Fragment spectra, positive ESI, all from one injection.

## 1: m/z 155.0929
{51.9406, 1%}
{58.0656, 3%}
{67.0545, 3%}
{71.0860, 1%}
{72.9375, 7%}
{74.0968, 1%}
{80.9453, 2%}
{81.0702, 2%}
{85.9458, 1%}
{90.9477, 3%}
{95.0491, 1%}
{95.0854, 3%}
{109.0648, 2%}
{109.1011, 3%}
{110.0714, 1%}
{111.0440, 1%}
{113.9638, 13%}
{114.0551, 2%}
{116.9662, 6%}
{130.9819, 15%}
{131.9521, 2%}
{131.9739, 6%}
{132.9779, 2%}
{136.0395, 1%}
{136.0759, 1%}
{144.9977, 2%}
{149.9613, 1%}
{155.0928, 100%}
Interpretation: Best ion formula, uncertain: C6H11N4O+. This ion alone may not settle the call. RT 0.3 min.

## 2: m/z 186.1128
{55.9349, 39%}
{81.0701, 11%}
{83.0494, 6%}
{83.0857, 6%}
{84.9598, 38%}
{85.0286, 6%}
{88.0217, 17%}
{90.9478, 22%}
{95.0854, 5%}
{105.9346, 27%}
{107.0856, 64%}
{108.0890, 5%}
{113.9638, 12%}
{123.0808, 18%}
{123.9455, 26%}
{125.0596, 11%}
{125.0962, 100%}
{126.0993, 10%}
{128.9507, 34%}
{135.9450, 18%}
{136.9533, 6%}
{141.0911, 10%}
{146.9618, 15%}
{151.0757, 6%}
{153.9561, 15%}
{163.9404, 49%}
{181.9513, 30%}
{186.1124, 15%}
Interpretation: Best ion formula, uncertain: C9H16NO3+. This scan alone may not settle the call. Much of the strong signal is not assigned to this ion. RT 1.3 min.

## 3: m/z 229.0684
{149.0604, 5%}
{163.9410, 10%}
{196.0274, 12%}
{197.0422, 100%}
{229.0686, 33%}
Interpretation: Ion C8H14NaO6+, likely [M+Na]+ of C8H14O6; structure open. This scan alone may not settle the call. (p = 0.91). RT 1.4 min.
Assigned peaks: 197.0422 C7H10NaO5+ (loss of CH4O); 229.0686 C8H14NaO6+ (precursor)

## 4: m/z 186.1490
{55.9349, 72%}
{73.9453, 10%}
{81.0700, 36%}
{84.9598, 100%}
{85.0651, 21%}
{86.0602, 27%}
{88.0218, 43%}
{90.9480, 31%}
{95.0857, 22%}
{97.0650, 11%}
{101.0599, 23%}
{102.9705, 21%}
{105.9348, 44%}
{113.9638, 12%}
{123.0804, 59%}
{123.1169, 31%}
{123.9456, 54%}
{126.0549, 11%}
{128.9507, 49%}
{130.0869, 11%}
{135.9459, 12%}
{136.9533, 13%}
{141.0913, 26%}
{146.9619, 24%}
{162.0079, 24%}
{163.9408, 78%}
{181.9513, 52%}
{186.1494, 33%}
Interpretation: The ion is C10H20NO2+. Much of the strong signal is not assigned to this ion. RT 1.7 min.

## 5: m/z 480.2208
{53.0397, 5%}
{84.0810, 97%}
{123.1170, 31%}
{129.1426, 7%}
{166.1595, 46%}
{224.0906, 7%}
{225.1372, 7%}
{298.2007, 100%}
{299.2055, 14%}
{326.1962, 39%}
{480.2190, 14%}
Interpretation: Fragments with one fitting formula: 166.1595 C11H20N+, 123.1170 C9H15+, 84.0810 C5H10N+, 53.0397 C4H5+. Often a marker: 84.0810 (lysine or pipecolate immonium); isomers are possible. Tentative formulas, best first: C28H34NO4S+ 0.41. RT 1.9 min.

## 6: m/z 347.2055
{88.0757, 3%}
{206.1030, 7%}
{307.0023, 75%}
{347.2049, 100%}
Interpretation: The ion is C15H32NaO7+. This ion alone may not settle the call. RT 2.0 min.

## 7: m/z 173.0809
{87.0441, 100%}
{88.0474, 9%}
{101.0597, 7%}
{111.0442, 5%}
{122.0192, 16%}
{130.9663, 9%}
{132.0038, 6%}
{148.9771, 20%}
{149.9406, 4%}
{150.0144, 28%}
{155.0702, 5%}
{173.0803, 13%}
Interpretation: The ion is C8H13O4+. This scan alone may not settle the call. (p = 0.94). RT 2.0 min.
Assigned peaks: 87.0441 C4H7O2+ (loss of C4H6O2); 101.0597 C5H9O2+ (loss of C3H4O2); 111.0442 C6H7O2+ (loss of C2H6O2); 155.0702 C8H11O3+ (loss of H2O); 173.0803 C8H13O4+ (precursor)

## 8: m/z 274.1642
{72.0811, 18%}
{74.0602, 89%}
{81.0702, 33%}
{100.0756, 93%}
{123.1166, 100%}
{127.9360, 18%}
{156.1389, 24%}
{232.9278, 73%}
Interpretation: Tentatively CC1(C)CC(OC(=O)CCC(=O)O)CC(C)(C)N1O or a related isomer (C13H23NO5, [M+H]+). (p = 0.50). RT 2.0 min.
Assigned peaks: 72.0811 C4H10N+; 74.0602 C3H8NO+; 81.0702 C6H9+; 100.0756 C5H10NO+; 123.1166 C9H15+; 156.1389 C9H18NO+
Ranked candidates for C13H23NO5 [M+H]+: CC1(C)CC(OC(=O)CCC(=O)O)CC(C)(C)N1O (36%); CC(C(=O)O)C(=O)OC1CC(C)(C)N(O)C(C)(C)C1 (5%); CC1(C)CCC(OC(=O)CCC(=O)O)C(C)(C)N1O (3%); CC1(C)CC(O)CC(C)(C)N1OC(=O)CCC(=O)O (3%); other (53%)

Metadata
Mass spectrometer: Q Exactive
Study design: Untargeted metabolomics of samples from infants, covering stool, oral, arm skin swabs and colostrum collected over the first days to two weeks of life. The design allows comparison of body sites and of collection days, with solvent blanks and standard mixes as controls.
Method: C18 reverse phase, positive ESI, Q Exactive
Run type: blank
Tags: SEED, untargeted metabolomics, fecal
